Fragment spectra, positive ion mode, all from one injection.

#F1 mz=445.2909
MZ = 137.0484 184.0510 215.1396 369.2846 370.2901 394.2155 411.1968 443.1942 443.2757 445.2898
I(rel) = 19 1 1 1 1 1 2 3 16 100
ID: Composition C25H42NaO5+; not identified further. Another ion of the same compound would help confirm this. tR 5.6 min.

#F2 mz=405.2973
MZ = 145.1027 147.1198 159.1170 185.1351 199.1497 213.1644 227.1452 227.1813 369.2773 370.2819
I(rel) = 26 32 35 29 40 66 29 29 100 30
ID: Likely COC(=O)CCC(C)C1CCC2C3CC(=O)C4CC(O)CCC4(C)C3CCC12C or a close isomer (C25H40O4, [M+H]+). Estimated probability 0.79. tR 5.6 min.
Chance of each structure for C25H40O4 [M+H]+: COC(=O)CCC(C)C1CCC2C3C(=O)CC4CC(O)CCC4(C)C3CCC12C 24%; COC(=O)CCC(C)C1CCC2C3CC(=O)C4CC(O)CCC4(C)C3CCC12C 8%; not listed 68%
Fragment ions: m/z 369.2773 C25H37O2+ (loss of 2 H2O); m/z 227.1813 C17H23+ (loss of C8H18O4); m/z 213.1644 C16H21+ (loss of C9H20O4); m/z 199.1497 C15H19+; m/z 159.1170 C12H15+

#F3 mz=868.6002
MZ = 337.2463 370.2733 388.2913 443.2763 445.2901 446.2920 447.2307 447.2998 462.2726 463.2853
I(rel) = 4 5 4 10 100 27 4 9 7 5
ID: Ion formula probably C50H84NaO10+. The selected precursor is its M+1 isotope peak. Estimated probability 0.90. tR 5.6 min.

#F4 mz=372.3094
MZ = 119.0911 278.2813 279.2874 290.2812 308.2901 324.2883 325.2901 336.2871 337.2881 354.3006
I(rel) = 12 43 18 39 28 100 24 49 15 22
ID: Ion formula probably C21H42NO4+. This scan alone may not settle the call. Estimated probability 0.78. tR 5.7 min.
Fragment ions: m/z 354.3006 C21H40NO3+ (loss of H2O); m/z 336.2871 C21H38NO2+ (loss of 2 H2O); m/z 324.2883 C20H38NO2+ (loss of CH4O2); m/z 290.2812 C20H36N+ (loss of CH6O4); m/z 278.2813 C19H36N+ (loss of C2H6O4)

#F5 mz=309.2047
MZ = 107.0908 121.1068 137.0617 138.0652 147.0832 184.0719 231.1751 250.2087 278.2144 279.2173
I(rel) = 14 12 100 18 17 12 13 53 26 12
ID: Ion formula probably C18H29O4+. Some main peaks are unassigned, so the spectrum may be mixed. tR 5.8 min.

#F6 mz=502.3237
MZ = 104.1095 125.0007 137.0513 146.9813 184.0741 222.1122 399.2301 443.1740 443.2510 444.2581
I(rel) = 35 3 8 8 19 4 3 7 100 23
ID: C24H50NNaO6P+; most likely C24H50NO6P as [M+Na]+. No structure assigned. Estimated probability 0.93. tR 5.8 min.
Fragment ions: m/z 443.2510 C21H41NaO6P+ (loss of C3H9N); m/z 222.1122 C12H16NO3+; m/z 146.9813 C2H5NaO4P+

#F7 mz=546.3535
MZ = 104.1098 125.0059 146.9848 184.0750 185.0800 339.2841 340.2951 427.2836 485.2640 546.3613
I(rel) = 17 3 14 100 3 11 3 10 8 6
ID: A weak lead: LPC 20:3, C28H52NO7P, [M+H]+. Estimated probability 0.69. tR 5.9 min.
Fragment ions: m/z 184.0750 C12H10NO+; m/z 146.9848 C4H4O4P+

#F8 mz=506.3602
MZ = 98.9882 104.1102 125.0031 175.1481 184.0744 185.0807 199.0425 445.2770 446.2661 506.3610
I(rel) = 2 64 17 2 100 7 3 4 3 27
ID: A weak lead: LPC O-18:2, C26H52NO6P, [M+H]+. Estimated probability 0.69. tR 5.9 min.

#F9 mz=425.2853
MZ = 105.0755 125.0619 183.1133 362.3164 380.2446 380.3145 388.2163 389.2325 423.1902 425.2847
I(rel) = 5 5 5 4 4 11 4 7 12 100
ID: No confident formula. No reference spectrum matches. tR 6.0 min.

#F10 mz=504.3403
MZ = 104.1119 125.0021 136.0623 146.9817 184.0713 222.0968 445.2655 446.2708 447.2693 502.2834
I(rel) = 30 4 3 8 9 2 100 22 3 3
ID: A weak lead: LPC O-16:0, C24H52NO6P, [M+Na]+. Estimated probability 0.61. tR 6.0 min.
Fragment ions: m/z 445.2655 C21H43NaO6P+ (loss of C3H9N); m/z 146.9817 C2H5NaO4P+

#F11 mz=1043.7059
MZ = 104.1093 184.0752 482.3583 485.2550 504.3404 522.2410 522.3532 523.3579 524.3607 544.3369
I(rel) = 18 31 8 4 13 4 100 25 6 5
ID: Composition C52H105N2O14P2+; not identified further. Some main peaks are unassigned, so the spectrum may be mixed. tR 6.0 min.

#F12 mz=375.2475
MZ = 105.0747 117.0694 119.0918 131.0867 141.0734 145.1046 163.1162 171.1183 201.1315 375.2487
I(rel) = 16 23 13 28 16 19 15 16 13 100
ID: Ion formula probably C21H36NaO4+. Another ion of the same compound would help confirm this. tR 6.2 min.

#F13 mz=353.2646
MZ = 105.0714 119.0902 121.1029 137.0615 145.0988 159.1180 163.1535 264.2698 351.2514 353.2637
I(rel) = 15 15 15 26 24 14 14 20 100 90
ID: By mass alone: 163.1535 C6H19N4O+. No confident formula. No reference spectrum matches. tR 6.3 min.

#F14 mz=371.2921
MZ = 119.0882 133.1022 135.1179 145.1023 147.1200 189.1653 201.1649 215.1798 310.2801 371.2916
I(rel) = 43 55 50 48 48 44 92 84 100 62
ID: Composition C25H39O2+; not identified further. tR 6.4 min.

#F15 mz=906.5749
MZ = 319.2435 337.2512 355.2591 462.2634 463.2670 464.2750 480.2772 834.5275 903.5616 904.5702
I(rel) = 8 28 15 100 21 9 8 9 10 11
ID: Tentatively CC(CCC(=O)OC1CCC2(C)C(C1)CC(O)C1C2CC(O)C2(C)C(C(C)CCC(=O)NCCS(=O)(=O)O)CCC12)C1CCC2C3C(O)CC4CC(O)CCC4(C)C3CC(O)C12C (C50H83NO11S, [M+H]+). Estimated probability 0.65. tR 6.4 min.
Chance of each structure for C50H83NO11S [M+H]+: CC(CCC(=O)OC1CCC2(C)C(C1)CC(O)C1C2CC(O)C2(C)C(C(C)CCC(=O)NCCS(=O)(=O)O)CCC12)C1CCC2C3C(O)CC4CC(O)CCC4(C)C3CC(O)C12C 65%; CC(CCC(=O)NCCS(=O)(=O)OC1CCC2(C)C(C1)CC(O)C1C2CC(O)C2(C)C(C(C)CCC(=O)O)CCC12)C1CCC2C3C(O)CC4CC(O)CCC4(C)C3CC(O)C12C 12%; not listed 23%
Fragment ions: m/z 834.5275 C50H76NO7S+ (loss of H8O4); m/z 355.2591 C24H35O2+; m/z 337.2512 C24H33O+

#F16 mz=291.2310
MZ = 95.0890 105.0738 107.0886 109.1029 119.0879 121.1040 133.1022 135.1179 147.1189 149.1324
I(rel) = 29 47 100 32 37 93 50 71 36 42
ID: By mass alone: 149.1324 C11H17+, 135.1179 C10H15+. No confident formula. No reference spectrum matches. tR 6.5 min.

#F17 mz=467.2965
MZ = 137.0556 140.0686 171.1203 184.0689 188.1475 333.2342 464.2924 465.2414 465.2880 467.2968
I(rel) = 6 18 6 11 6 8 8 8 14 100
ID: No confident formula. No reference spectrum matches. tR 6.7 min.

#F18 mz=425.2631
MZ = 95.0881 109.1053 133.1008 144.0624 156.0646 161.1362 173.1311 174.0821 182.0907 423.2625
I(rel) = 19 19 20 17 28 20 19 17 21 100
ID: Ion formula probably C25H38NaO4+. Another ion of the same compound would help confirm this. tR 6.9 min.

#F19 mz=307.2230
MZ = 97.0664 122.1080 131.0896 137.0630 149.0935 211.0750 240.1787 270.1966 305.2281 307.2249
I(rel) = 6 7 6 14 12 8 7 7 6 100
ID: Ion formula probably C19H31O3+. This scan alone may not settle the call. tR 6.9 min.

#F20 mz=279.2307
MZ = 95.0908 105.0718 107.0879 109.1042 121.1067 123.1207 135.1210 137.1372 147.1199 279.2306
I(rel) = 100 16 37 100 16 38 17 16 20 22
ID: Composition C18H31O2+; not identified further. This scan alone may not settle the call. Some main peaks are unassigned, so the spectrum may be mixed. tR 6.9 min.

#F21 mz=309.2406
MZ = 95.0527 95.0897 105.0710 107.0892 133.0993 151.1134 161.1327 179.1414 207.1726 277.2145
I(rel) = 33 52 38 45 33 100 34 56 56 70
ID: Ion formula probably C19H33O3+. Some main peaks are unassigned, so the spectrum may be mixed. tR 7.0 min.

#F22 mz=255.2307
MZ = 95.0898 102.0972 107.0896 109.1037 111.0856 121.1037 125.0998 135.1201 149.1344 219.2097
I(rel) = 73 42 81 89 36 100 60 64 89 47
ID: Composition C16H31O2+; not identified further. This scan alone may not settle the call. Some main peaks are unassigned, so the spectrum may be mixed. tR 7.0 min.

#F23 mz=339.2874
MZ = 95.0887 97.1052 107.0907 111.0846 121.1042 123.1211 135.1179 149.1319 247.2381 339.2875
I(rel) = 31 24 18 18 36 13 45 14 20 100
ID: Composition C21H39O3+; not identified further. Some main peaks are unassigned, so the spectrum may be mixed. tR 7.2 min.

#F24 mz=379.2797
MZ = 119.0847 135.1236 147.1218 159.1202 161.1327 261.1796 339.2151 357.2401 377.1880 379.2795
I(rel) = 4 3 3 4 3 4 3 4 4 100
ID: Composition C21H40NaO4+; not identified further. Another ion of the same compound would help confirm this. tR 7.2 min.

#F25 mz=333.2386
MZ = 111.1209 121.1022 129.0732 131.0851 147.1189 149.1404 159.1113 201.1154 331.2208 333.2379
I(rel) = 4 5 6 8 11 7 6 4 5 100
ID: Ion formula probably C19H34NaO3+. Another ion of the same compound would help confirm this. tR 7.2 min.

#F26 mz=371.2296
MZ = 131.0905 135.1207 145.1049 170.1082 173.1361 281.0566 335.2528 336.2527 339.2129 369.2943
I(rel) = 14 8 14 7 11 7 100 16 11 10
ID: Losses from the precursor: HCl to 335.2528. No confident formula. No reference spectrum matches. tR 7.3 min.

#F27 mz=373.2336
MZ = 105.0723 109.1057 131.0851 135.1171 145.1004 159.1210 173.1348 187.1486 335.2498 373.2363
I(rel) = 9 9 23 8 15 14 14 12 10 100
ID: Ion formula probably C21H34NaO4+. tR 7.4 min.

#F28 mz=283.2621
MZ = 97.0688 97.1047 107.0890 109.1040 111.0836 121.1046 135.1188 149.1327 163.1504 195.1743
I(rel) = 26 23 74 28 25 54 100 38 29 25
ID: Ion formula probably C18H35O2+. This scan alone may not settle the call. Some main peaks are unassigned, so the spectrum may be mixed. tR 7.5 min.

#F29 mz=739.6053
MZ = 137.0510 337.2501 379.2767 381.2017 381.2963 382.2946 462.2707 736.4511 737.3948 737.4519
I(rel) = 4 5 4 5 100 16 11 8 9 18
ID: Composition C42H84NaO8+; not identified further. This scan alone may not settle the call. Estimated probability 0.94. tR 7.7 min.

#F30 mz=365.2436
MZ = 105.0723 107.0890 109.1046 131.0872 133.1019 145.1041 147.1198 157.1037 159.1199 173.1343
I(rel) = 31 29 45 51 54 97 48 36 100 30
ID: By mass alone: 133.1019 C10H13+. No confident formula. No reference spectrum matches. tR 7.8 min.

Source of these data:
Source given for the study: animalia
Mass spectrometer: maXis
Preparation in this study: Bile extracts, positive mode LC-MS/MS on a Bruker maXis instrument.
Method: positive mode LC-MS/MS, maXis
Material: bile
Data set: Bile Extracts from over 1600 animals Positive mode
Tags: Bile Acids, Animals, Bile Salts
